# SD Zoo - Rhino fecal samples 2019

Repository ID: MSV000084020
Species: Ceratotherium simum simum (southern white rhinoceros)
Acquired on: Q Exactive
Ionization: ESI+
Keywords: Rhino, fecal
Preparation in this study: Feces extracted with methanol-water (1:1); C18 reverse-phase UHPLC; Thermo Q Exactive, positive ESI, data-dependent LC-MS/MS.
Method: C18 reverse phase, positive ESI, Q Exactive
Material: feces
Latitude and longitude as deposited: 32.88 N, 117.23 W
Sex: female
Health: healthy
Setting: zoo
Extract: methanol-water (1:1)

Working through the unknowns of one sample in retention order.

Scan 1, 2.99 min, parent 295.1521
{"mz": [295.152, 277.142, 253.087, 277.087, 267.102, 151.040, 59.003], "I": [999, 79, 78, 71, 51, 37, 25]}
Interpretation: Tentative composition C14H24NaO5+. A better scan would help confirm this.

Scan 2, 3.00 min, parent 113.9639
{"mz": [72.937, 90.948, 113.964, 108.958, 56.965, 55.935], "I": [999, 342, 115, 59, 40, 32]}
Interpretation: Probably not a sample metabolite as such: iron adduct ion, FeC2H4NO+.

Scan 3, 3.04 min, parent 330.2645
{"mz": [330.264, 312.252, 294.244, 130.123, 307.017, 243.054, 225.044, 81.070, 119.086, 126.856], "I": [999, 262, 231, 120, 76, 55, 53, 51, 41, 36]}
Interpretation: Ion formula C18H36NO4+; adduct and structure open.

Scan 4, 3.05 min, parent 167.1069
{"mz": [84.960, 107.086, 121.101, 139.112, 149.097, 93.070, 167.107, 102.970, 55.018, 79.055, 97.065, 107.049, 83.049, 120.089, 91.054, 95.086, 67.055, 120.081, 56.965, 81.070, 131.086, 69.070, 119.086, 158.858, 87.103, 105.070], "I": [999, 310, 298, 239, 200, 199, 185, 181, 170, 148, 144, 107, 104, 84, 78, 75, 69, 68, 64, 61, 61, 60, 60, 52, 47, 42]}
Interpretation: Ion formula C10H15O2+; adduct and structure open.
Fragment ions: 167.107 C10H15O2+ precursor | 149.097 C10H13O+ | 139.112 C9H15O+ | 131.086 C10H11+ | 121.101 C9H13+ | 119.086 C9H11+ | 107.086 C8H11+ | 107.049 C7H7O+ | 105.070 C8H9+ | 97.065 C6H9O+ | 95.086 C7H11+ | 93.070 C7H9+ | 91.054 C7H7+ | 83.049 C5H7O+ | 81.070 C6H9+ | 79.055 C6H7+ | 69.070 C5H9+ | 67.055 C5H7+ | 55.018 C3H3O+

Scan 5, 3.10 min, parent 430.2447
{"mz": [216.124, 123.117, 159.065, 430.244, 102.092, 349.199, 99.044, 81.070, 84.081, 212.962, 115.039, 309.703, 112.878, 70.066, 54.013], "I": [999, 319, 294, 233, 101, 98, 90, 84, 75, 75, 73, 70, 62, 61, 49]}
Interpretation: [M+H]+ of C21H35NO8, probably COC(=O)CCC(=O)OCCN1C(C)(C)CC(OC(=O)CCC(=O)OC)CC1(C)C.
Fragment ions: 430.244 C21H36NO8+ precursor | 216.124 C10H18NO4+ | 159.065 C7H11O4+ (*CCOC(=O)CCC(=O)OC) | 123.117 C9H15+ | 115.039 C5H7O3+ (*C(=O)CCC(=O)OC) | 102.092 C5H12NO+ | 99.044 C5H7O2+ | 84.081 C5H10N+ tetrahydropyridinium (piperidine type) | 81.070 C6H9+ | 70.066 C4H8N+
Ranked candidates for C21H35NO8 [M+H]+: COC(=O)CCC(=O)OCCN1C(C)(C)CC(OC(=O)CCC(=O)OC)CC1(C)C, p=0.76 | none of these, p=0.24

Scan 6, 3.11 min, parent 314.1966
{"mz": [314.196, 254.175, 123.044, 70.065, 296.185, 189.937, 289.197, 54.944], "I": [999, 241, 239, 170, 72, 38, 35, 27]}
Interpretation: Tentative composition C16H28NO5+. A better scan would help confirm this.
Fragment ions: 314.196 C16H28NO5+ precursor | 254.175 C14H24NO3+ | 123.044 C7H7O2+ | 70.065 C4H8N+

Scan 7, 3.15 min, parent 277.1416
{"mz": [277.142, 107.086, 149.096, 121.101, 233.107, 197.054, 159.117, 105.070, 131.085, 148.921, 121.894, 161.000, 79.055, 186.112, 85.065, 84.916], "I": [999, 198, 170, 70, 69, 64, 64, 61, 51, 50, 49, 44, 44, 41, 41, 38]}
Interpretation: Tentative composition C14H22NaO4+. This ion alone may not settle the call.
Fragment ions: 277.142 C14H22NaO4+ precursor | 159.117 C12H15+ | 149.096 C10H13O+ | 121.101 C9H13+ | 107.086 C8H11+ | 105.070 C8H9+ | 85.065 C5H9O+ | 79.055 C6H7+

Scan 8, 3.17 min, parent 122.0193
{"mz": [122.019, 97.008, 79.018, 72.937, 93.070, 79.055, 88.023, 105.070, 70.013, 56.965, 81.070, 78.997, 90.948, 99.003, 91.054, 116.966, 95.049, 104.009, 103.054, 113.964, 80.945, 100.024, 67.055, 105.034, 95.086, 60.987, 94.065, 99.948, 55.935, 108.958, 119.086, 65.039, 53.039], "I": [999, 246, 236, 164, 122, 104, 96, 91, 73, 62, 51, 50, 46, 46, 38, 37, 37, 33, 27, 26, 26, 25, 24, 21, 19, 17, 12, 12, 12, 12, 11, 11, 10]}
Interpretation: Neutral losses: H2O to 104.009.

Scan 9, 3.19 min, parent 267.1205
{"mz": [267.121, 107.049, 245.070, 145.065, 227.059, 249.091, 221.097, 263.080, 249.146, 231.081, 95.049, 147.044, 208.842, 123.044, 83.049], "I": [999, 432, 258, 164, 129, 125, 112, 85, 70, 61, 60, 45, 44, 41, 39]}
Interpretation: Low-mass fragments fit 123.044 C7H7O2+, 95.049 C6H7O+, 83.049 C5H7O+.

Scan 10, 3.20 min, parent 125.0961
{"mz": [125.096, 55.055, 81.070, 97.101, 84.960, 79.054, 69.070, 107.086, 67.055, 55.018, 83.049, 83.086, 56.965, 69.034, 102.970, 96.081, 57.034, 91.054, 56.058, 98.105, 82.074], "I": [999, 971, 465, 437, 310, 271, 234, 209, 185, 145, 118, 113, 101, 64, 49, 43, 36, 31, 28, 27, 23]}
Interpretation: Likely formula C8H12O ([M+H]+, ion C8H13O+).
Fragment ions: 125.096 C8H13O+ precursor | 107.086 C8H11+ | 97.101 C7H13+ | 83.086 C6H11+ | 83.049 C5H7O+ | 81.070 C6H9+ | 79.054 C6H7+ | 69.070 C5H9+ | 69.034 C4H5O+ | 67.055 C5H7+ | 55.055 C4H7+ | 55.018 C3H3O+

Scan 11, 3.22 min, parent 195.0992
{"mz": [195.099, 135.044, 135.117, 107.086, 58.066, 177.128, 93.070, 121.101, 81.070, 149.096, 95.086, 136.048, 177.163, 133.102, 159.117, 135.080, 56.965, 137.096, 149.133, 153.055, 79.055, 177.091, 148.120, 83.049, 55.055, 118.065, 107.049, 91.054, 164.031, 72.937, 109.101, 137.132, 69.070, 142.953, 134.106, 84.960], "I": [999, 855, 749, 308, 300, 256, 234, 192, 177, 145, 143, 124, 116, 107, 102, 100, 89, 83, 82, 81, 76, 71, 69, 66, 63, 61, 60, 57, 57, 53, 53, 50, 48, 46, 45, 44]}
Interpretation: Tentative composition C9H16NaO3+. This spectrum alone may not be enough to confirm it.

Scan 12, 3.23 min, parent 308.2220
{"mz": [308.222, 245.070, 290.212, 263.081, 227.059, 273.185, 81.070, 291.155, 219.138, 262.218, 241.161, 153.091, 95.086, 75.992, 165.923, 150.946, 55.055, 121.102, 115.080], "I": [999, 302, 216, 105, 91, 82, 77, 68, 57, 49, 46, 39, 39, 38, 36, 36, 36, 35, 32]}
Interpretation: Tentative composition C18H30NO3+.

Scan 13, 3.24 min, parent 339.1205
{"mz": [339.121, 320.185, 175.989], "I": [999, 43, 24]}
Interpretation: Ion formula C18H20NaO5+; adduct and structure open. This ion alone may not settle the call.

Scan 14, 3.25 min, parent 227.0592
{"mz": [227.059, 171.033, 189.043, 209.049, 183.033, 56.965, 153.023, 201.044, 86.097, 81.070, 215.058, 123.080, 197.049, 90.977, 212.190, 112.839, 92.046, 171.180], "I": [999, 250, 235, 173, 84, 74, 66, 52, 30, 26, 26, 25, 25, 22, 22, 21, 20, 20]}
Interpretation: Reads as metal adduct ion.

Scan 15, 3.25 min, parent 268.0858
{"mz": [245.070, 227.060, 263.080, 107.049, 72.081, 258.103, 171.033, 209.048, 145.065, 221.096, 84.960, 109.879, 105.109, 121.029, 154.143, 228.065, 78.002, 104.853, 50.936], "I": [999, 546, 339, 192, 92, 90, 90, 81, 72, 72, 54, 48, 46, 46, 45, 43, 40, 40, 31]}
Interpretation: Low-mass fragments fit 107.049 C7H7O+, 72.081 C4H10N+.
